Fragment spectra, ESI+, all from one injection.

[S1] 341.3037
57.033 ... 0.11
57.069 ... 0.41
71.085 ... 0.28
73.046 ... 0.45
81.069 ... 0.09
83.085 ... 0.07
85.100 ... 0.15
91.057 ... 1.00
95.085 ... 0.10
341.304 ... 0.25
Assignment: Ion formula C21H41O3+; adduct and structure open. Some main peaks are unassigned, so the spectrum may be mixed. Retention 10.1 min.

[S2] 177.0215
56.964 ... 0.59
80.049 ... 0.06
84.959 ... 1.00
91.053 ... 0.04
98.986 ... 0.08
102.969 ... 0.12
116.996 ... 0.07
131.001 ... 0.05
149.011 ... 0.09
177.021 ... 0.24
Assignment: Probably not a sample metabolite as such: calcium adduct ion, CaC8H9O2+. Estimated probability 0.73. Retention 10.1 min.

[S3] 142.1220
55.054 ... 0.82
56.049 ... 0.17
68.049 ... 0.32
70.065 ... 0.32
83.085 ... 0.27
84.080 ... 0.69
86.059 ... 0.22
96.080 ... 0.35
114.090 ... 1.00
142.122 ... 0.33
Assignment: Ion C8H16NO+, likely [M+H]+ of C8H15NO; structure open. Estimated probability 0.72. Retention 10.1 min.
Possible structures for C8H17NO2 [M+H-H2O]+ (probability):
Pregabalin, CC(C)CC(CN)CC(=O)O 0.11
other 0.89
Peaks:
m/z 142.122 C8H16NO+ (precursor)
m/z 114.090 C6H12NO+ loss of C2H4
m/z 96.080 C6H10N+ loss of C2H6O
m/z 86.059 C4H8NO+ loss of C4H8
m/z 84.080 C5H10N+ loss of C3H6O
m/z 83.085 C6H11+ loss of C2H5NO
m/z 70.065 C4H8N+ loss of C4H8O
m/z 68.049 C4H6N+ loss of C4H10O
m/z 56.049 C3H6N+ loss of C5H10O
m/z 55.054 C4H7+ loss of C4H9NO

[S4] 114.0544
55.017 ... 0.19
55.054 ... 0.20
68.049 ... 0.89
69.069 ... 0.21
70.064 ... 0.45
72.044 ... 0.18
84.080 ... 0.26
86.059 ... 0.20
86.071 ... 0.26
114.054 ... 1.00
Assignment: Ion C5H8NO2+, likely [M+H]+ of C5H7NO2; structure open. Estimated probability 0.87. Retention 10.1 min.
Peaks:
m/z 114.054 C5H8NO2+ (precursor)
m/z 86.059 C4H8NO+ loss of CO
m/z 72.044 C3H6NO+ loss of C2H2O
m/z 70.064 C4H8N+ loss of CO2
m/z 68.049 C4H6N+ loss of CH2O2
m/z 55.054 C4H7+ loss of CHNO2
m/z 55.017 C3H3O+ loss of C2H5NO

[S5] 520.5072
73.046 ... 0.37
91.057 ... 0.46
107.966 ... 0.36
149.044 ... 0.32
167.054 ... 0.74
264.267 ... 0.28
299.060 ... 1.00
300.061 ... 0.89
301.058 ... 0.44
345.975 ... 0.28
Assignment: No confident match or formula. Retention 10.1 min.

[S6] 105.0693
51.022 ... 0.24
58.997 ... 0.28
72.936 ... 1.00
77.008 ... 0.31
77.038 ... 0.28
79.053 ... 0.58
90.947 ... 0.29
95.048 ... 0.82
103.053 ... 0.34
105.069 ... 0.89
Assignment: Ion formula probably C8H9+. Some main peaks are unassigned, so the spectrum may be mixed. Retention 10.1 min.

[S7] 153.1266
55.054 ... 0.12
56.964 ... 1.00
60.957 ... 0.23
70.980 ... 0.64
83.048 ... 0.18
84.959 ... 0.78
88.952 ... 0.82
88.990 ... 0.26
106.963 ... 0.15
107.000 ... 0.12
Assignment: Ion C10H17O+, likely [M+H]+ of C10H16O; structure open. Some main peaks are unassigned, so the spectrum may be mixed. Retention 10.1 min.

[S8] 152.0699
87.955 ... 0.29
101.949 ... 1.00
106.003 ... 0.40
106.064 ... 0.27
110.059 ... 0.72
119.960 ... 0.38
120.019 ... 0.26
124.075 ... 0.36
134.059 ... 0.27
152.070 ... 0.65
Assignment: Losses from the precursor: H2O to 134.059, CO to 124.075, C2H2O to 110.059, CH2O2 to 106.064. Low-mass fragments fit 124.075 C7H10NO+, 110.059 C6H8NO+, 106.064 C7H8N+. Retention 10.1 min.

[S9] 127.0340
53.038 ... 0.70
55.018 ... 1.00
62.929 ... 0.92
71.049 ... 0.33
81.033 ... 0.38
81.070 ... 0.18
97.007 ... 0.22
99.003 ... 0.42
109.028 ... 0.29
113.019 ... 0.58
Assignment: Losses from the precursor: C2H4 to 99.003. Low-mass fragments fit 53.038 C4H5+. Retention 10.1 min.

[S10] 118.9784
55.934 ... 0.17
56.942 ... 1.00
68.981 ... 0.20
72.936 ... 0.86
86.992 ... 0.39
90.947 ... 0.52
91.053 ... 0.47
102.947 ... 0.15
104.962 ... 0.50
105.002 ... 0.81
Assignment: Probably not a sample metabolite as such: iron adduct ion, FeC2H7O2+. Estimated probability 0.97. Retention 10.1 min.

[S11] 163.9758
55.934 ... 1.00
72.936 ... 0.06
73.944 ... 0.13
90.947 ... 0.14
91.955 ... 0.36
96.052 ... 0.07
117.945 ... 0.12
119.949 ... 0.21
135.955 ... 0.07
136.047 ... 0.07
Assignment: Reads as inorganic or metal-containing ion. Estimated probability 0.80. Retention 10.1 min.

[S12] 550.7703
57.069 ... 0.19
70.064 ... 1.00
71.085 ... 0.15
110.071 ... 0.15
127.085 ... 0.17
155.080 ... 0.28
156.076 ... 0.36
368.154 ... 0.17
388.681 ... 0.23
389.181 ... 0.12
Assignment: Low-mass fragments fit 156.076 C6H10N3O2+, 155.080 C7H11N2O2+, 127.085 C6H11N2O+, 110.071 C5H8N3+, 71.085 C5H11+, 70.064 C4H8N+, 57.069 C4H9+. Possible markers: 70.064 (proline immonium). Retention 10.1 min.

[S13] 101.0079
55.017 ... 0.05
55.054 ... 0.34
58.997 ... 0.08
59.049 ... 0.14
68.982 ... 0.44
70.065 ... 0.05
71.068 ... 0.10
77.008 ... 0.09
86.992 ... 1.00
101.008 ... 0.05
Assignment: Probably not a sample metabolite as such: magnesium adduct ion, MgC2H5O3+. Estimated probability 0.97. Retention 10.1 min.

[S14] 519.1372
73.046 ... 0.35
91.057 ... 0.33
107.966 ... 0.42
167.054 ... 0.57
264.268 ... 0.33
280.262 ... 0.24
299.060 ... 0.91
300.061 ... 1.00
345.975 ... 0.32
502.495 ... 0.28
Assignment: Reads as siloxane background ion. A better scan would help confirm this. Estimated probability 0.93. Retention 10.1 min.

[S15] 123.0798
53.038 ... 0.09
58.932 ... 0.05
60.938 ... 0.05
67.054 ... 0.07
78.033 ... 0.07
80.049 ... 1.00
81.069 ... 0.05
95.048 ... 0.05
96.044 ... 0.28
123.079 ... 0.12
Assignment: Ion formula probably C8H11O+. This ion alone may not settle the call. Retention 10.1 min.

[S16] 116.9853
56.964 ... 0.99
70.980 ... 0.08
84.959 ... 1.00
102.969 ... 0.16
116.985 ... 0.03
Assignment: Reads as inorganic or metal-containing ion. Estimated probability 0.80. Retention 10.1 min.

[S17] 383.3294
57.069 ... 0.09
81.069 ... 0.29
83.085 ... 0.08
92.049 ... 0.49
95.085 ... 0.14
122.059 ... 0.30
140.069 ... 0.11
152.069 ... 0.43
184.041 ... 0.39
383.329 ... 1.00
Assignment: Ion formula probably C27H43O+. Some main peaks are unassigned, so the spectrum may be mixed. Retention 10.2 min.

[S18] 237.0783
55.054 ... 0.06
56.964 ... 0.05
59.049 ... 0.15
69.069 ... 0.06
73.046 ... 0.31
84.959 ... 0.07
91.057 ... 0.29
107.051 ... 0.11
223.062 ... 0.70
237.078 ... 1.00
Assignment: Reads as siloxane background ion. Estimated probability 0.95. Retention 10.2 min.

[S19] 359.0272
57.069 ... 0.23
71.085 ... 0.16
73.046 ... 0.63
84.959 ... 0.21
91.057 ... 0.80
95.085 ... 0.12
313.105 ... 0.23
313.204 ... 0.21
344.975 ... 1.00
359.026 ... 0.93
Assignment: Low-mass fragments fit 95.085 C7H11+, 71.085 C5H11+, 57.069 C4H9+. Retention 10.2 min.

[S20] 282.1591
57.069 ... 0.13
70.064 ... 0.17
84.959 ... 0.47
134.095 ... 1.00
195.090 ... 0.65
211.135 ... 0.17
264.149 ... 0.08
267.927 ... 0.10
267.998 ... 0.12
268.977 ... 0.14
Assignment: Tentatively Mirtazapine-N-oxide, C[N+]1([O-])CCN2c3ncccc3Cc3ccccc3C2C1 (C17H19N3O, [M+H]+). Estimated probability 0.61. Retention 10.2 min.
Possible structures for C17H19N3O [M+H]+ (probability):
Mirtazapine-N-oxide, C[N+]1([O-])CCN2c3ncccc3Cc3ccccc3C2C1 0.61
other 0.39
Peaks:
m/z 211.135 C15H17N+•
m/z 195.090 C13H11N2+ loss of C4H9NO
m/z 134.095 C9H12N+
m/z 70.064 C4H8N+
m/z 57.069 C4H9+

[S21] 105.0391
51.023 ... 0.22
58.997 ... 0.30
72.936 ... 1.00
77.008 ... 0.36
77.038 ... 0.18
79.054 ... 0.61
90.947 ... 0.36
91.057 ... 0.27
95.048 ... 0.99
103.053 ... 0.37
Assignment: Losses from the precursor: C2H4 to 77.008, C2H6O to 58.997. Retention 10.2 min.

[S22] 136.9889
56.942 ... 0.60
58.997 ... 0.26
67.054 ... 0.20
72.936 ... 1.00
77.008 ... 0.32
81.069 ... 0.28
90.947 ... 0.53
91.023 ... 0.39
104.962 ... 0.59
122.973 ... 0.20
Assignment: Probably not a sample metabolite as such: iron adduct ion, FeC2H9O3+. Estimated probability 0.97. Retention 10.2 min.

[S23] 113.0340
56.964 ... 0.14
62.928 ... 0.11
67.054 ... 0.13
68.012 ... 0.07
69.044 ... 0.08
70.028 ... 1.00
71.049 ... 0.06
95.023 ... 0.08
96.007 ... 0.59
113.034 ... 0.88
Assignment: Tentatively Uracil, O=c1cc[nH]c(=O)[nH]1 (C4H4N2O2, [M+H]+). Class: Diazines. Estimated probability 0.60. Retention 10.2 min.
Possible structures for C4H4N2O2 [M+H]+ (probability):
Uracil, O=c1cc[nH]c(=O)[nH]1 0.60
other 0.40
Peaks:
m/z 113.034 C4H5N2O2+ (precursor)
m/z 96.007 C4H2NO2+ loss of NH3
m/z 95.023 C4H3N2O+ loss of H2O
m/z 70.028 C3H4NO+ loss of HNCO
m/z 69.044 C3H5N2+ loss of CO2
m/z 68.012 C3H2NO+ loss of CH3NO

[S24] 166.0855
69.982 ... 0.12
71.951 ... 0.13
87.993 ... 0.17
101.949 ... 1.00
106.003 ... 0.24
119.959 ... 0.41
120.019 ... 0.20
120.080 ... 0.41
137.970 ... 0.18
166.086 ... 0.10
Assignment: Ion formula C9H12NO2+; adduct and structure open. Some main peaks are unassigned, so the spectrum may be mixed. Retention 10.2 min.

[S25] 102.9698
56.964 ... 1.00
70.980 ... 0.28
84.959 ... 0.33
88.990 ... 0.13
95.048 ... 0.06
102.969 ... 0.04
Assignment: Probably not a sample metabolite as such: calcium adduct ion, CaCH3O3+. Estimated probability 0.91. Retention 10.2 min.

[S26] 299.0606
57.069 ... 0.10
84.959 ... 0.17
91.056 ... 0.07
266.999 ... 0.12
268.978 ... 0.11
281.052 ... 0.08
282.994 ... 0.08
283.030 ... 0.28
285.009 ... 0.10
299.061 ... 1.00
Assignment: Low-mass fragments fit 57.069 C4H9+. Retention 10.2 min.

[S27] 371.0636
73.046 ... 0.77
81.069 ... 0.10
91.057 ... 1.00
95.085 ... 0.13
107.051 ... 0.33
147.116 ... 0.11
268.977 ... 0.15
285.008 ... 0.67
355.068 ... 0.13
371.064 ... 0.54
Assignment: Reads as siloxane background ion. Estimated probability 0.95. Retention 10.2 min.

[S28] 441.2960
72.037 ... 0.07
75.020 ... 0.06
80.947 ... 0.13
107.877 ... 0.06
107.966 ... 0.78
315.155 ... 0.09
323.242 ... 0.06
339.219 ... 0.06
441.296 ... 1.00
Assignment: Ion formula probably C26H42NaO4+. Retention 10.2 min.

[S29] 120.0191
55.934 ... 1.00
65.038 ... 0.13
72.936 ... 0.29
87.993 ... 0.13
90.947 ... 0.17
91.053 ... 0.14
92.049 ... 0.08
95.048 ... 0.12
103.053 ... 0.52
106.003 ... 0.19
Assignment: Losses from the precursor: CH4O to 87.993. Low-mass fragments fit 65.038 C5H5+. Retention 10.2 min.

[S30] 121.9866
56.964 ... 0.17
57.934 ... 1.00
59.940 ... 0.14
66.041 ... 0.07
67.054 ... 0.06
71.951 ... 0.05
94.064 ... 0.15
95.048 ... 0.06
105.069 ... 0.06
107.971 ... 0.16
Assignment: Not annotated. Retention 10.2 min.

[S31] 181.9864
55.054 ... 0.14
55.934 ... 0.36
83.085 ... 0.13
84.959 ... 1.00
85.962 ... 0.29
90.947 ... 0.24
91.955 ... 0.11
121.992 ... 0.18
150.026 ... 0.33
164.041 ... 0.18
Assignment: Unassigned. Retention 10.2 min.

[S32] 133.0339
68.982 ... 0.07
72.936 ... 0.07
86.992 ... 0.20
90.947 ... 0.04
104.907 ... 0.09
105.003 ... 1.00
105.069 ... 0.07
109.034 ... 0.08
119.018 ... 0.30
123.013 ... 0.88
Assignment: Probably not a sample metabolite as such: magnesium adduct ion, MgC3H9O4+. Estimated probability 0.97. Retention 10.2 min.

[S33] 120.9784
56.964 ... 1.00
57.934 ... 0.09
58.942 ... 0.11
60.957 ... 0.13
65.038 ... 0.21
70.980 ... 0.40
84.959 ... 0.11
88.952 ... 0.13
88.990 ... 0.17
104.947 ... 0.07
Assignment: Reads as inorganic or metal-containing ion. A better scan would help confirm this. Estimated probability 0.78. Retention 10.2 min.

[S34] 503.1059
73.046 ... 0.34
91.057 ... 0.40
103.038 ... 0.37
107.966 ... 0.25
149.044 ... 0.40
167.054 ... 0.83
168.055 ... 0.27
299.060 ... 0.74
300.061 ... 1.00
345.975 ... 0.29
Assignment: Reads as siloxane background ion. Estimated probability 0.95. Retention 10.2 min.

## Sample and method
Sample origin: Homo sapiens
Instrument: Orbitrap Fusion Lumos
Preparation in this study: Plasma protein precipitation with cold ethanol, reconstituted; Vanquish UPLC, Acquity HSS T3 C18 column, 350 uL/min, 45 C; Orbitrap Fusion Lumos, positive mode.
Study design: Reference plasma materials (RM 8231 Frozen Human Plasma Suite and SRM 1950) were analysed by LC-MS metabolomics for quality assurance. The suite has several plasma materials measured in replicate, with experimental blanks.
Method: C18 HSS T3, positive mode
Material: plasma (NIST RM 8231 suite)
Group: suite 1 material A
Extract: cold ethanol protein precipitation
Project: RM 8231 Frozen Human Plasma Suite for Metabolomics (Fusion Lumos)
